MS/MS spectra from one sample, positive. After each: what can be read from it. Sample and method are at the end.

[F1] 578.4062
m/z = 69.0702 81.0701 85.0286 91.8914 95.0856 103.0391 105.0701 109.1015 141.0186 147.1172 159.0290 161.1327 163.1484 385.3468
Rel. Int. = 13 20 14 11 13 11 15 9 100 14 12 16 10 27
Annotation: C33H56NO7+; most likely C33H52O7 as [M+NH4]+. No structure assigned. Estimated probability 0.75. Retention time: 4.7 min.
Peaks: 69.0702 = C5H9+ | 81.0701 = C6H9+ | 85.0286 = C4H5O2+ | 95.0856 = C7H11+ | 103.0391 = C4H7O3+ | 105.0701 = C8H9+ | 109.1015 = C8H13+ | 141.0186 = C6H5O4+ | 147.1172 = C11H15+ | 159.0290 = C6H7O5+ | 161.1327 = C12H17+ | 163.1484 = C12H19+ | 385.3468 = C27H45O+
Possible structures for C33H52O7 [M+NH4]+ (probability): Vitamin D3 glucosiduronate, C=C1CCC(OC2OC(C(=O)O)C(O)C(O)C2O)CC1=CC=C1CCCC2(C)C1CCC2C(C)CCCC(C)C, p=0.32 | CC(CCCC(C)C1CCC2C3=CC=C4CCCCC4(C)C3CCC21C)COC1OC(C(=O)O)C(O)C(O)C1O (in silico), p=0.03 | something else, p=0.65

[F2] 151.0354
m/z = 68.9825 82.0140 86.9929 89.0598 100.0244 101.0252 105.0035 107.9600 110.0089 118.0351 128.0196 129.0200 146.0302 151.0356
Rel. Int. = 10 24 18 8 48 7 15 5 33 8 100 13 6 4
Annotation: Probably not a sample metabolite as such: magnesium adduct ion, MgC5H7N2O2+. Estimated probability 0.79. Retention time: 4.7 min.

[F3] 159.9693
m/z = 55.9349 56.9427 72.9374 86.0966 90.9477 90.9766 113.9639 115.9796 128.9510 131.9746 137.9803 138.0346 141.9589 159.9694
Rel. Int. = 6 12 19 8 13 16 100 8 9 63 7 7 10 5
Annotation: Reads as inorganic or metal-containing ion. Estimated probability 0.80. Retention time: 4.8 min.

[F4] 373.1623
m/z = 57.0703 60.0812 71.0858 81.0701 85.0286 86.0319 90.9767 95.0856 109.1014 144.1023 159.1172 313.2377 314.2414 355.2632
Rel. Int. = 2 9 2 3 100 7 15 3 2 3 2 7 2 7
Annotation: Ion formula probably C19H26NaO6+. This ion alone may not settle the call. Estimated probability 0.76. Retention time: 4.8 min.
Peaks: 85.0286 = C4H5O2+

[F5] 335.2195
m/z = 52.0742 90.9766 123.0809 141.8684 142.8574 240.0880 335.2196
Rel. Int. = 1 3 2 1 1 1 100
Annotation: Ion formula probably C18H32NaO4+. A better scan would help confirm this. Retention time: 4.8 min.

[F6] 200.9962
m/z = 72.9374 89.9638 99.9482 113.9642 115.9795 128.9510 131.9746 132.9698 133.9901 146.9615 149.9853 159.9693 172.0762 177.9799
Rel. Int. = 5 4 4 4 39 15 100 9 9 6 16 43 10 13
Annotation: Reads as inorganic or metal-containing ion. Estimated probability 0.80. Retention time: 4.8 min.

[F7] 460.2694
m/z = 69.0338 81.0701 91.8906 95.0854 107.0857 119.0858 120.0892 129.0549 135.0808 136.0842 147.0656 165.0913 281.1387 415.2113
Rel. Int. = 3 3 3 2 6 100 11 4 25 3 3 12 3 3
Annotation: By mass alone: 135.0808 C9H11O+, 119.0858 C9H11+, 107.0857 C8H11+. No confident formula. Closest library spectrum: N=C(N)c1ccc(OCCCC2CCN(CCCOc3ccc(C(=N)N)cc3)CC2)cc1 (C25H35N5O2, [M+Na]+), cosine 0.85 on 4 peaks; too weak to name it. Retention time: 4.8 min.

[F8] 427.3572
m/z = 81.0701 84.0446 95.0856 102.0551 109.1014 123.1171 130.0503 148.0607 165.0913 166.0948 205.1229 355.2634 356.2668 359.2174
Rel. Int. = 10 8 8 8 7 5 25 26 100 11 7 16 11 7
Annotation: C29H47O2+; most likely C29H46O2 as [M+H]+. No structure assigned. Likely class: Prenol lipids. Estimated probability 0.79. Retention time: 4.8 min.
Peaks: 81.0701 = C6H9+ | 95.0856 = C7H11+ | 109.1014 = C8H13+ | 123.1171 = C9H15+ | 165.0913 = C10H13O2+ | 205.1229 = C13H17O2+ | 355.2634 = C24H35O2+ loss of C5H12
Possible structures for C29H46O2 [M+H]+ (probability): CC(C)=CCCC(C)=CCCC(C)CCCC1(C)CCc2c(C)c(O)c(C)c(C)c2O1, p=0.15 | Cc1c(C)c2c(c(C)c1O)CCC(C)(CCCC(C)CC=CC(C)C=CCC(C)C)O2, p=0.03 | CC(C)=CCCC(C)CCCC(C)=CCCC1(C)CCc2c(C)c(O)c(C)c(C)c2O1 (in silico), p=0.03 | something else, p=0.79

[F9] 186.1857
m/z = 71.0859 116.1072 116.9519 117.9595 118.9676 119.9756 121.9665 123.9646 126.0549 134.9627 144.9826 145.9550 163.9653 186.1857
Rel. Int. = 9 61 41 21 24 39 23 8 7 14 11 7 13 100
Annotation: Ion formula probably C11H24NO+. Much of the strong signal is not assigned to this ion. Retention time: 4.9 min.

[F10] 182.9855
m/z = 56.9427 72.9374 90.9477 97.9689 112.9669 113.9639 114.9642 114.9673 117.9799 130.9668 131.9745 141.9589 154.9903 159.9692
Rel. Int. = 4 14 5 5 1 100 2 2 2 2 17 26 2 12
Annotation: Reads as inorganic or metal-containing ion. Estimated probability 0.80. Retention time: 4.9 min.

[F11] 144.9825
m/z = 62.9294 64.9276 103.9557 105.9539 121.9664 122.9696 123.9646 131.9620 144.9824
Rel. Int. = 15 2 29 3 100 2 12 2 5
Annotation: Reads as inorganic or metal-containing ion. Estimated probability 0.80. Retention time: 4.9 min.

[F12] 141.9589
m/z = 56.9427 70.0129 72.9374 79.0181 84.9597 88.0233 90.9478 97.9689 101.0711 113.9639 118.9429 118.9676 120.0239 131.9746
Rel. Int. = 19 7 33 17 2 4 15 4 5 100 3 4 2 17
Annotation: Reads as inorganic or metal-containing ion. Estimated probability 0.80. Retention time: 4.9 min.

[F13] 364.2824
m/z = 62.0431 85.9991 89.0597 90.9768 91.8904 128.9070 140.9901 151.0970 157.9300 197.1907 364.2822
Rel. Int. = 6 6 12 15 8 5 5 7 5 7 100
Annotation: The ion is C20H39NNaO3+. This ion alone may not settle the call. Retention time: 5.0 min.

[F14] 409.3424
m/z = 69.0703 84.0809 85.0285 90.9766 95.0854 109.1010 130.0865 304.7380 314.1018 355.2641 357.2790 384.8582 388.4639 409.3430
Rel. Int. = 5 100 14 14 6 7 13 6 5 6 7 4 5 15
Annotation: Likely the lipid FA 18:2 amide of lysine (C24H44N2O3, [M+H]+). Estimated probability 0.84. Retention time: 5.0 min.
Peaks: 69.0703 = C5H9+ | 84.0809 = C5H10N+ | 85.0285 = C4H5O2+ | 95.0854 = C7H11+ | 109.1010 = C8H13+ | 130.0865 = C6H12NO2+ | 409.3430 = C24H45N2O3+ precursor

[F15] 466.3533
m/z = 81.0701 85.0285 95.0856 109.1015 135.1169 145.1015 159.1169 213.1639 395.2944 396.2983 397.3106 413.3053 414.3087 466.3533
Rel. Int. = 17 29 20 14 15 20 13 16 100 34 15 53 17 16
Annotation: C27H48NO5+; most likely C27H44O5 as [M+NH4]+. No structure assigned. Likely class: Steroids and steroid derivatives. Estimated probability 0.89. Retention time: 5.0 min.
Peaks: 81.0701 = C6H9+ | 85.0285 = C4H5O2+ | 95.0856 = C7H11+ | 109.1015 = C8H13+ | 135.1169 = C10H15+ | 145.1015 = C11H13+ | 159.1169 = C12H15+ | 213.1639 = C16H21+ | 395.2944 = C27H39O2+ loss of H9NO3 | 413.3053 = C27H41O3+ loss of 2 H2O + NH3 | 466.3533 = C27H48NO5+ precursor
Possible structures for C27H44O5 [M+NH4]+ (probability): CC(=CCCC(C)C1CCC2C3C(O)CC4CC(O)CCC4(C)C3CC(O)C12C)C(=O)O, p=0.31 | C=CCC1C(O)C2C(CC(O)C3(C)C(C(C)CCC(=O)O)CCC23)C2(C)CCC(O)CC12, p=0.07 | something else, p=0.62

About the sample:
Organism: Homo sapiens
Instrument: Q Exactive
Study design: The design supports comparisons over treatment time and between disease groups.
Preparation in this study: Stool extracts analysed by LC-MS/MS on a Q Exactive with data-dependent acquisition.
Sample: clinical group: Crohn's disease; material: feces; time: week 14
Study: Untargeted Metabolomics Samples UCSD
